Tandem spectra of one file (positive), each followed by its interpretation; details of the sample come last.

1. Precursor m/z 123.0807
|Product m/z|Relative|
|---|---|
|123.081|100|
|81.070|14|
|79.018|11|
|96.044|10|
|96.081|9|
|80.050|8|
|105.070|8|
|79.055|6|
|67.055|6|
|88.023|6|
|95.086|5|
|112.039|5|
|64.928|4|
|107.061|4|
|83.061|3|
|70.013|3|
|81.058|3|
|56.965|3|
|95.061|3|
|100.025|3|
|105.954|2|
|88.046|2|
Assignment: The ion is C8H11O+. May be an in-source fragment. RT = 3.5 min

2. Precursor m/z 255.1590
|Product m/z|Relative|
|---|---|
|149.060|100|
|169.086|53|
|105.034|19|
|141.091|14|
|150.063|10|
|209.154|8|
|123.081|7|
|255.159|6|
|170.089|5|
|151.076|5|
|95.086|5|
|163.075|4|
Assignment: C14H23O4+; most likely C14H22O4 as [M+H]+. No structure assigned. Much of the strong signal is not assigned to this ion. RT = 3.3 min

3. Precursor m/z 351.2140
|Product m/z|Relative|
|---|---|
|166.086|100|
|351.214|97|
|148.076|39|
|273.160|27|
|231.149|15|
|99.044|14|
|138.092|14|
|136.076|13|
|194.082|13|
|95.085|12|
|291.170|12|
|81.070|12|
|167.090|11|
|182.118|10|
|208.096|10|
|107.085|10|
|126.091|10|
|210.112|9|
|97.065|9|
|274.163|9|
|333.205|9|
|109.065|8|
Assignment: Tentative composition C18H32NaO5+. This scan alone may not settle the call. Much of the strong signal is not assigned to this ion. RT = 3.4 min

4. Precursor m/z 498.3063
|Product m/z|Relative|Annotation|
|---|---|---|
|445.259|100|C26H37O6+ (loss of 2 H2O + NH3)|
|325.180|43||
|307.169|38||
|227.143|37|C16H19O+|
|446.262|36||
|427.248|24|C26H35O5+ (loss of H9NO3)|
|409.237|22|C26H33O4+ (loss of H11NO4)|
|99.044|19|C5H7O2+|
|343.190|19||
|367.191|18|C23H27O4+|
|385.202|17|C23H29O5+|
|339.196|16||
|385.237|14|C24H33O4+|
|326.183|14||
|265.159|14|C19H21O+|
|391.228|12||
|185.133|12|C14H17+|
|180.102|12|C10H14NO2+|
|127.076|12|C7H11O2+|
|349.181|12||
|373.176|11||
|175.076|11|C11H11O2+|
Assignment: C26H44NO8+; most likely C26H40O8 as [M+NH4]+. No structure assigned. RT = 3.4 min

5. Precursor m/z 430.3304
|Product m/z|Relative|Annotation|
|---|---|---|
|430.332|100|C27H44NO3+ precursor|
|128.071|30|C6H10NO2+|
|100.076|5|C5H10NO+|
|161.133|4|C12H17+|
|209.117|3|C12H17O3+|
|81.034|2|C5H5O+|
|107.086|2|C8H11+|
|81.070|2|C6H9+|
|140.107|2|C8H14NO+|
|86.097|2|C5H12N+|
|129.074|2||
|125.096|2|C8H13O+|
|126.092|2|C7H12NO+|
|163.112|2|C11H15O+|
|109.101|2|C8H13+|
|255.211|2|C19H27+|
|93.070|2|C7H9+|
|147.117|2|C11H15+|
|180.102|2|C10H14NO2+|
|273.222|1|C19H29O+|
|95.086|1|C7H11+|
|99.044|1|C5H7O2+|
Assignment: C27H44NO3+; most likely C27H43NO3 as [M+H]+. No structure assigned. RT = 3.4 min

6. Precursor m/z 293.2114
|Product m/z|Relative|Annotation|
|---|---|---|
|168.102|100||
|171.138|71|C10H19O2+|
|107.086|65|C8H11+|
|127.112|48|C8H15O+|
|160.974|46||
|105.070|43|C8H9+|
|123.081|39|C8H11O+|
|125.096|37|C8H13O+|
|95.086|33|C7H11+|
|193.159|33|C13H21O+|
|175.148|32|C13H19+|
|71.049|32|C4H7O+|
|133.102|27|C10H13+|
|108.081|25||
|93.070|24|C7H9+|
|81.070|22|C6H9+|
|150.092|22||
|189.128|22|C13H17O+|
|121.101|21|C9H13+|
|109.101|20|C8H13+|
|145.065|20|C10H9O+|
|101.060|20|C5H9O2+|
Assignment: C18H29O3+; most likely C18H28O3 as [M+H]+. No structure assigned. RT = 3.5 min

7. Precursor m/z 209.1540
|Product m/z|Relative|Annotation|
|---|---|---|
|149.060|100||
|105.034|52|C7H5O+|
|99.044|14|C5H7O2+|
|109.101|14|C8H13+|
|165.128|14|C11H17O+ (loss of C2H4O)|
|99.081|13|C6H11O+|
|153.091|11|C9H13O2+ (loss of C4H8)|
|93.070|8|C7H9+|
|209.154|7|C13H21O2+ precursor|
|133.101|7|C10H13+ (loss of C3H8O2)|
|109.065|6|C7H9O+|
|191.107|5||
|107.086|5|C8H11+|
|71.050|5|C4H7O+|
|83.049|4|C5H7O+|
|164.107|4||
|163.112|4|C11H15O+ (loss of C2H6O)|
|127.076|4|C7H11O2+ (loss of C6H10)|
|150.091|4||
|151.112|4||
|81.070|4||
|121.101|4||
Assignment: C13H21O2+; most likely C13H20O2 as [M+H]+. No structure assigned. RT = 3.3 min

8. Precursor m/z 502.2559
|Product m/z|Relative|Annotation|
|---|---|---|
|345.145|100|C18H21N2O5+|
|180.102|98|C10H14NO2+|
|361.140|38|C18H21N2O6+|
|285.124|33|C16H17N2O3+|
|410.208|30|C23H28N3O4+ (loss of C3H8O3)|
|470.229|29|C25H32N3O6+ (loss of CH4O)|
|273.123|26|C15H17N2O3+|
|126.092|24|C7H12NO+|
|333.145|23|C17H21N2O5+|
|138.092|17|C8H12NO+|
|331.129|17|C17H19N2O5+|
|346.147|16||
|452.218|15|C25H30N3O5+ (loss of CH6O2)|
|83.086|12|C6H11+|
|271.108|12|C15H15N2O3+|
|181.106|11||
|471.232|11||
|95.086|10|C7H11+|
|327.134|10|C18H19N2O4+|
|210.113|9|C11H16NO3+|
|411.211|9||
|107.086|8|C8H11+|
Assignment: C26H36N3O7+; most likely C26H35N3O7 as [M+H]+. No structure assigned. RT = 3.5 min

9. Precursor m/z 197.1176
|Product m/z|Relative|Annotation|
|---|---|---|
|126.092|100||
|133.101|60|C10H13+ (loss of CH2O2 + H2O)|
|109.101|42|C8H13+ (loss of C3H4O3)|
|83.086|39|C6H11+|
|119.086|28|C9H11+ (loss of C2H6O3)|
|81.070|25|C6H9+|
|55.055|24|C4H7+|
|105.070|22|C8H9+ (loss of C3H8O3)|
|93.070|22|C7H9+|
|107.086|22|C8H11+ (loss of C3H6O3)|
|121.101|21|C9H13+ (loss of C2H4O3)|
|151.112|20|C10H15O+ (loss of CH2O2)|
|91.054|19|C7H7+|
|97.065|17|C6H9O+|
|123.081|17|C8H11O+ (loss of C3H6O2)|
|67.055|16|C5H7+|
|95.086|15|C7H11+|
|139.076|14|C8H11O2+ (loss of C3H6O)|
|137.096|13|C9H13O+ (loss of C2H4O2)|
|151.039|13||
|71.049|13|C4H7O+|
|108.081|13||
Assignment: The ion is C11H17O3+. RT = 3.3 min

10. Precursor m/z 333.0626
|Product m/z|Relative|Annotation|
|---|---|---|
|130.066|100|C9H8N+|
|333.063|90|C12H14N4NaO4S+ precursor|
|149.060|21|C9H9O2+|
|210.113|10||
|132.081|5|C9H10N+|
|170.060|5||
|125.096|4|C8H13O+|
|279.196|4||
|131.069|3||
|150.063|3||
|111.081|3||
Assignment: [M+Na]+ of C12H14N4O4S; a weak lead is Sulfadimethoxine, COc1cc(NS(=O)(=O)c2ccc(N)cc2)nc(OC)n1 or something close to it. Another ion of the same compound would help confirm this. RT = 3.4 min

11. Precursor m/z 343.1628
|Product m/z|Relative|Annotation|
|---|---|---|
|343.163|100|C17H24N2NaO4+ precursor|
|202.084|19|C10H13NNaO2+|
|291.196|7||
|315.168|7|C16H24N2NaO3+ (loss of CO)|
|163.075|6|C10H11O2+|
|148.074|5|C7H11NNaO+|
|127.076|5|C7H11O2+|
|121.101|5|C9H13+|
|309.170|5||
|105.034|4|C7H5O+|
|81.070|4|C6H9+|
|109.065|4|C7H9O+|
|289.180|4||
|297.157|4|C16H22N2NaO2+ (loss of CH2O2)|
|327.168|4||
|145.101|3|C11H13+|
|95.086|3|C7H11+|
|123.081|3|C8H11O+|
|99.044|3|C5H7O2+|
|153.091|3|C9H13O2+|
|97.065|3|C6H9O+|
|111.081|3|C7H11O+|
Assignment: C17H24N2NaO4+; most likely C17H24N2O4 as [M+Na]+. No structure assigned. Another ion of the same compound would help confirm this. RT = 3.4 min

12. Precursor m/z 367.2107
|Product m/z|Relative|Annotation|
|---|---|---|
|367.210|100|C18H32NaO6+ precursor|
|180.102|29||
|99.044|27|C5H7O2+|
|308.126|23||
|59.050|20|C3H7O+|
|165.091|12|C10H13O2+|
|241.126|12||
|181.106|12||
|240.123|11||
|95.086|10|C7H11+|
|109.065|9|C7H9O+|
|123.081|9|C8H11O+|
|93.070|9|C7H9+|
|133.102|7|C10H13+|
|101.060|7|C5H9O2+|
|107.086|7|C8H11+|
|105.070|7|C8H9+|
|223.116|7||
|137.097|6|C9H13O+|
|99.080|6|C6H11O+|
|111.081|6|C7H11O+|
|242.128|6||
Assignment: Tentative composition C18H32NaO6+. This scan alone may not settle the call. RT = 3.5 min

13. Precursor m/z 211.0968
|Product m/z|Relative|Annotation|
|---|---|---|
|149.060|100|C9H9O2+ (loss of C2H6O2)|
|105.034|54|C7H5O+|
|150.063|10||
|106.037|4||
Assignment: [M+H]+ of C11H14O4; a weak lead is 2-(2-Hydroxyethoxy)ethyl benzoate, O=C(OCCOCCO)c1ccccc1 or something close to it. RT = 3.4 min.
Ranked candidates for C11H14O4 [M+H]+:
- 2-(2-Hydroxyethoxy)ethyl benzoate, O=C(OCCOCCO)c1ccccc1: 44%
- none of these: 56%

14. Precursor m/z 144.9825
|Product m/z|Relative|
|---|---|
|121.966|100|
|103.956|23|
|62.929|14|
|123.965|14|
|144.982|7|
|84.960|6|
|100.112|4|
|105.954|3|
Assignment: Likely inorganic or metal-containing ion. RT = 3.5 min

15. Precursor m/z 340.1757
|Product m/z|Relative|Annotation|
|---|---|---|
|126.092|100|C7H12NO+|
|83.086|30|C6H11+|
|55.055|16|C4H7+|
|165.055|8|C9H9O3+|
|137.060|8|C8H9O2+|
|197.082|7|C10H13O4+|
|305.175|6||
|127.095|6||
|323.186|6||
|287.164|6||
|107.086|4||
|164.071|4||
|151.076|3||
|123.081|3||
|125.096|3||
|81.070|3||
|259.169|3||
Assignment: Tentative composition C17H26NO6+. RT = 3.4 min

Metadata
Source: Homo sapiens
Instrument: Q Exactive
Study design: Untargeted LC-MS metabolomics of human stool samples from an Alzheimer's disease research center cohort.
Material: stool
Study: U19 Stanford ADRC Samples
